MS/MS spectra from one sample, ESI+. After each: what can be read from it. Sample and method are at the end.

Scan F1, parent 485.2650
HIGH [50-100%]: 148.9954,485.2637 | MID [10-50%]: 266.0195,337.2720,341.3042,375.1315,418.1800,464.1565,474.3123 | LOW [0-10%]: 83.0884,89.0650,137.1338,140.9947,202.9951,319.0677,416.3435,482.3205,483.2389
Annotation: Ion formula probably C23H43NaO7P+. This scan alone may not settle the call. Observed at 485 s.

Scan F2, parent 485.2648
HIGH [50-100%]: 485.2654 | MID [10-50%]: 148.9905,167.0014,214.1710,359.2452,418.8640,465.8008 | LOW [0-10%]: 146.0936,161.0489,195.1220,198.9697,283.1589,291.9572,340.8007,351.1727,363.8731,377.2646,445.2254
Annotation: Ion formula probably C23H43NaO7P+. This scan alone may not settle the call. Observed at 488 s.

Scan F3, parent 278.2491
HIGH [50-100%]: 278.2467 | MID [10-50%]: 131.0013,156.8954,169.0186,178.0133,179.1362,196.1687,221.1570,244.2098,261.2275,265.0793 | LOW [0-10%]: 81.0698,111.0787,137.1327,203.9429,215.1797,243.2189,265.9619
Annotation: Low-mass fragments fit 137.1327 C10H17+, 81.0698 C6H9+. Observed at 491 s.

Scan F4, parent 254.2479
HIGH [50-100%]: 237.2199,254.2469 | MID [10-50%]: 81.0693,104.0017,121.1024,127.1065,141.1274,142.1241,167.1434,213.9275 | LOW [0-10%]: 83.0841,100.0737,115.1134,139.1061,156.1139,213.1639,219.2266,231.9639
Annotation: Likely formula C16H31NO ([M+H]+, ion C16H32NO+). Observed at 493 s.

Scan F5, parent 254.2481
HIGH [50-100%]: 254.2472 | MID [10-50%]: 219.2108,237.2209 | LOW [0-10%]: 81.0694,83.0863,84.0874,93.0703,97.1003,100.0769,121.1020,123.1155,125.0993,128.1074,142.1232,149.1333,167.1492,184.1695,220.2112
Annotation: Likely the lipid FA 16:1 amide (C16H31NO, [M+H]+). Estimated probability 0.75. Observed at 494 s.
Peaks: 81.0694: C6H9+ (C10H23NO lost) | 83.0863: C6H11+ (C10H21NO lost) | 93.0703: C7H9+ (C9H23NO lost) | 97.1003: C7H13+ (C9H19NO lost) | 121.1020: C9H13+ (C7H19NO lost) | 128.1074: C7H14NO+ (C9H18 lost) | 142.1232: C8H16NO+ (C8H16 lost) | 184.1695: C11H22NO+ (C5H10 lost) | 219.2108: C16H27+ (H2O + NH3 lost) | 237.2209: C16H29O+ (NH3 lost) | 254.2472: C16H32NO+ (precursor)

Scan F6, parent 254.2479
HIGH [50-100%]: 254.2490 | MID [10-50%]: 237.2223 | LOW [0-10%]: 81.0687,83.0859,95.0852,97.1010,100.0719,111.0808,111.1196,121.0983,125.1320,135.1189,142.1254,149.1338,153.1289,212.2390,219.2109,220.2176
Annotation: Losses from the precursor: NH3 to 237.2223, H2O + NH3 to 219.2109. Low-mass fragments fit 125.1320 C9H17+, 111.0808 C7H11O+, 97.1010 C7H13+, 95.0852 C7H11+, 83.0859 C6H11+. Observed at 496 s.

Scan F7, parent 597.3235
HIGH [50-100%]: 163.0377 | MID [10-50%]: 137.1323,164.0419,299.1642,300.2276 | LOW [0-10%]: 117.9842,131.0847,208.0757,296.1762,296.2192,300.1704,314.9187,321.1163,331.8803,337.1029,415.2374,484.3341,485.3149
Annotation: Low-mass fragments fit 137.1323 C10H17+, 131.0847 C10H11+. Observed at 497 s.

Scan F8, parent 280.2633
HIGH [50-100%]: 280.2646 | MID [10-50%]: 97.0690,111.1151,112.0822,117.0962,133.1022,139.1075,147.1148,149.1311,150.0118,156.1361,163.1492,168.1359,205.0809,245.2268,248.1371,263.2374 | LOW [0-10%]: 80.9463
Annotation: A weak lead: FA 18:2 amide, C18H33NO, [M+H]+. Observed at 515 s.

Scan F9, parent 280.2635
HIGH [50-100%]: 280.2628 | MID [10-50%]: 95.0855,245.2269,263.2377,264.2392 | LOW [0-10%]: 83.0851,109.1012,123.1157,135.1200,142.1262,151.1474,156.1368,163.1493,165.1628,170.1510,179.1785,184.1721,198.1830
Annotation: The ion is C18H34NO+. Observed at 516 s.

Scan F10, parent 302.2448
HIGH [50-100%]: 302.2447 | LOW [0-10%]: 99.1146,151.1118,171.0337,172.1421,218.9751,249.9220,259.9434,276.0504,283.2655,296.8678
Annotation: The ion is C18H33NNaO+. This ion alone may not settle the call. Observed at 516 s.

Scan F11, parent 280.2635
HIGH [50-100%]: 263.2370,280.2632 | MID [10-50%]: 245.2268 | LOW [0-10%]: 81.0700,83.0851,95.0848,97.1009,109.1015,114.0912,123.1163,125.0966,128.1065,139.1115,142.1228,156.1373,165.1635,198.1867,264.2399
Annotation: A weak lead: FA 18:2 amide, C18H33NO, [M+H]+. Estimated probability 0.64. Observed at 517 s.
Peaks: 81.0700: C6H9+ (C12H25NO lost) | 83.0851: C6H11+ (C12H23NO lost) | 95.0848: C7H11+ (C11H23NO lost) | 97.1009: C7H13+ (C11H21NO lost) | 109.1015: C8H13+ (C10H21NO lost) | 114.0912: C6H12NO+ (C12H22 lost) | 123.1163: C9H15+ (C9H19NO lost) | 125.0966: C8H13O+ (C10H21N lost) | 128.1065: C7H14NO+ (C11H20 lost) | 139.1115: C9H15O+ (C9H19N lost) | 142.1228: C8H16NO+ (C10H18 lost) | 156.1373: C9H18NO+ (C9H16 lost) | 165.1635: C12H21+ (C6H13NO lost) | 245.2268: C18H29+ (H2O + NH3 lost) | 263.2370: C18H31O+ (NH3 lost) | 280.2632: C18H34NO+ (precursor)

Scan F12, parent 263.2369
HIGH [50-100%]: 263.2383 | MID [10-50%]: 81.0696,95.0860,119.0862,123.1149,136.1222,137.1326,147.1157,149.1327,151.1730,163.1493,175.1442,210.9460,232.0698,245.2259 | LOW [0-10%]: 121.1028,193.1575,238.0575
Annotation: Formula candidates: C18H31O+ 0.87. Under C18H31O+: fragments: 245.2259 C18H29+, 193.1575 C13H21O+, 149.1327 C11H17+, 147.1157 C11H15+, 137.1326 C10H17+, 119.0862 C9H11+, 95.0860 C7H11+, 81.0696 C6H9+. Losses from the precursor: H2O to 245.2259. Observed at 517 s.

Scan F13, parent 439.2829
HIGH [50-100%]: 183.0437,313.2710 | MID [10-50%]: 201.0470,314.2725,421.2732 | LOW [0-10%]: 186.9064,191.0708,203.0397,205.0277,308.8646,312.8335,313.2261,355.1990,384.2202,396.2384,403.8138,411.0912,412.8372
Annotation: Ion formula probably C21H44O7P+. This scan alone may not settle the call. Observed at 522 s.

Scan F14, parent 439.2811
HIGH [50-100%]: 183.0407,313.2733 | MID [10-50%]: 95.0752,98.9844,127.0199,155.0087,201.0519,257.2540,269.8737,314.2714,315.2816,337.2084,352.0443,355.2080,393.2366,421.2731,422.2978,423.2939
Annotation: Likely formula C21H43O7P ([M+H]+, ion C21H44O7P+). This scan alone may not settle the call. Estimated probability 0.78. Observed at 523 s.
Peaks: 98.9844: H4O4P+ | 183.0407: C5H12O5P+ | 201.0519: C5H14O6P+ | 313.2733: C19H37O3+ (C2H7O4P lost)
Chance of each structure for C21H43O7P [M+H]+: 31% CCCCCCCCCCCCCCCC(=O)OCC(O)COP(=O)(O)OCC | 6% CCCCCCCCCCCCCCCC(=O)OCC(O)COP(=O)(OC)OC | 63% none of these

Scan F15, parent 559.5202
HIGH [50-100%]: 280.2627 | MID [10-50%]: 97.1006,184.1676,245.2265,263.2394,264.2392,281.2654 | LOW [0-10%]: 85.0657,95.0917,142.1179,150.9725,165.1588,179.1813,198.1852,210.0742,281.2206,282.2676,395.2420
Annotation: Likely the lipid FA 18:2 amide (C18H33NO, [2M+H]+). This ion alone may not settle the call. Estimated probability 0.72. Observed at 525 s.
Peaks: 85.0657: C5H9O+ | 97.1006: C7H13+ | 198.1852: C12H24NO+ | 245.2265: C18H29+ | 280.2627: C18H34NO+

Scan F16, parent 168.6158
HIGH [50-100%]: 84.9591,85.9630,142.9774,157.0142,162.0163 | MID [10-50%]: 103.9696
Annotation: Reads as inorganic or metal-containing ion. Estimated probability 0.65. Observed at 525 s.

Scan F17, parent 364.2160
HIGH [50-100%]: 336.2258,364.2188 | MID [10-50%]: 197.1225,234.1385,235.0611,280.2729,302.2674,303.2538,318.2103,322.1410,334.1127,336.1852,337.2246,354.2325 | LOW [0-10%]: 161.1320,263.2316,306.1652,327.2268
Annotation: Losses from the precursor: C2H4 to 336.1852, CH2O2 to 318.2103. Low-mass fragments fit 161.1320 C12H17+. Observed at 525 s.

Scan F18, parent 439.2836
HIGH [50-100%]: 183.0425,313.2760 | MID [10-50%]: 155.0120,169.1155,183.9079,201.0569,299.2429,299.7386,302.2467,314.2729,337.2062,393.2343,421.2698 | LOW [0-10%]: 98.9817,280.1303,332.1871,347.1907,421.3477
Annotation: Ion formula probably C21H44O7P+. This scan alone may not settle the call. Observed at 525 s.

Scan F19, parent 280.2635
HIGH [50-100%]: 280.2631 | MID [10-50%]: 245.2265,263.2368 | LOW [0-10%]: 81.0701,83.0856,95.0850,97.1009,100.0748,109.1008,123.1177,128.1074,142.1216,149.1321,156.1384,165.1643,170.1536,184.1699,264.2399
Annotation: Likely the lipid FA 18:2 amide (C18H33NO, [M+H]+). Estimated probability 0.84. Observed at 526 s.
Peaks: 81.0701: C6H9+ (C12H25NO lost) | 83.0856: C6H11+ (C12H23NO lost) | 95.0850: C7H11+ (C11H23NO lost) | 97.1009: C7H13+ (C11H21NO lost) | 100.0748: C5H10NO+ (C13H24 lost) | 109.1008: C8H13+ (C10H21NO lost) | 128.1074: C7H14NO+ (C11H20 lost) | 142.1216: C8H16NO+ (C10H18 lost) | 149.1321: C11H17+ (C7H17NO lost) | 156.1384: C9H18NO+ (C9H16 lost) | 165.1643: C12H21+ (C6H13NO lost) | 170.1536: C10H20NO+ (C8H14 lost) | 184.1699: C11H22NO+ (C7H12 lost) | 245.2265: C18H29+ (H2O + NH3 lost) | 263.2368: C18H31O+ (NH3 lost) | 280.2631: C18H34NO+ (precursor)

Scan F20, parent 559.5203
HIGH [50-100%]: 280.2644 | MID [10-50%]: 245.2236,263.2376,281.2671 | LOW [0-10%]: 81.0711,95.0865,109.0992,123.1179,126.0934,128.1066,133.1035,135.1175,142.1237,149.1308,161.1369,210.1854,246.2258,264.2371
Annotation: The ion is C36H67N2O2+. This ion alone may not settle the call. Observed at 526 s.

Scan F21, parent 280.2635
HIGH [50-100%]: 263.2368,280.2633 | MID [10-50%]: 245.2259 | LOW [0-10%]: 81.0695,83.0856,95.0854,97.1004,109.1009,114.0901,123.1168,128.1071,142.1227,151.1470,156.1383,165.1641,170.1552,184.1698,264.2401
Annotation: Likely the lipid FA 18:2 amide (C18H33NO, [M+H]+). Estimated probability 0.77. Observed at 527 s.
Peaks: 81.0695: C6H9+ (C12H25NO lost) | 83.0856: C6H11+ (C12H23NO lost) | 95.0854: C7H11+ (C11H23NO lost) | 97.1004: C7H13+ (C11H21NO lost) | 109.1009: C8H13+ (C10H21NO lost) | 123.1168: C9H15+ (C9H19NO lost) | 128.1071: C7H14NO+ (C11H20 lost) | 142.1227: C8H16NO+ (C10H18 lost) | 151.1470: C11H19+ (C7H15NO lost) | 156.1383: C9H18NO+ (C9H16 lost) | 165.1641: C12H21+ (C6H13NO lost) | 184.1698: C11H22NO+ (C7H12 lost) | 245.2259: C18H29+ (H2O + NH3 lost) | 263.2368: C18H31O+ (NH3 lost) | 280.2633: C18H34NO+ (precursor)

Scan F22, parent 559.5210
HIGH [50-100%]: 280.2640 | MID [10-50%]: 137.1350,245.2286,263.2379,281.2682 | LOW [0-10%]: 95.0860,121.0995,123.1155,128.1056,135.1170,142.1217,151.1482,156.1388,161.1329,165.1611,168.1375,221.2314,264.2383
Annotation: Ion formula probably C36H67N2O2+. This ion alone may not settle the call. Observed at 527 s.

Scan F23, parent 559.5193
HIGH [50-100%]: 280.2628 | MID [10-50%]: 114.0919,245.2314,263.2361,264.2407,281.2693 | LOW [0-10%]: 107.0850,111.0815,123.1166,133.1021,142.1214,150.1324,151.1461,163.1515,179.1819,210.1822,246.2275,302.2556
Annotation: Likely the lipid FA 18:2 amide (C18H33NO, [2M+H]+). This ion alone may not settle the call. Estimated probability 0.72. Observed at 528 s.
Peaks: 107.0850: C8H11+ | 114.0919: C6H12NO+ | 123.1166: C9H15+ | 263.2361: C18H31O+ | 280.2628: C18H34NO+

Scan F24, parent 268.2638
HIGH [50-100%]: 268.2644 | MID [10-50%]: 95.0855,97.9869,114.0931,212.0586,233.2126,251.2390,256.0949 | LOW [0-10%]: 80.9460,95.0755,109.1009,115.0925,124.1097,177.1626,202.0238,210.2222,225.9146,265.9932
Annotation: Ion formula probably C17H34NO+. This scan alone may not settle the call. Observed at 528 s.

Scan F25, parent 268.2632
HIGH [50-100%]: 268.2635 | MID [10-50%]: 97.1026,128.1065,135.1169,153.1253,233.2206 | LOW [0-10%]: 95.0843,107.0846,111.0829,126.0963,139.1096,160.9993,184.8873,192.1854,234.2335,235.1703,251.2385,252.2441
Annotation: Ion formula probably C17H34NO+. Observed at 529 s.

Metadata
Organism: Citrus sinensis
Instrument: maXis 4G
Study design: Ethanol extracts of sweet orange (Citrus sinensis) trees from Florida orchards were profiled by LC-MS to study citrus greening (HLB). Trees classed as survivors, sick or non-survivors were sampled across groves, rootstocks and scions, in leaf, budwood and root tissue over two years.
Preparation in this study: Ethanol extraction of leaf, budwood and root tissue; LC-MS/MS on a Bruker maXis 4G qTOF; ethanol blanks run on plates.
Sample metadata: health: Sick; disease rating: 3; strain: Ruby Red scion; genotype: rootstock 897 (Cleo x Flying Dragon Trifoliate); setting: orchard grove; extract: ethanol; material: Budwood
Data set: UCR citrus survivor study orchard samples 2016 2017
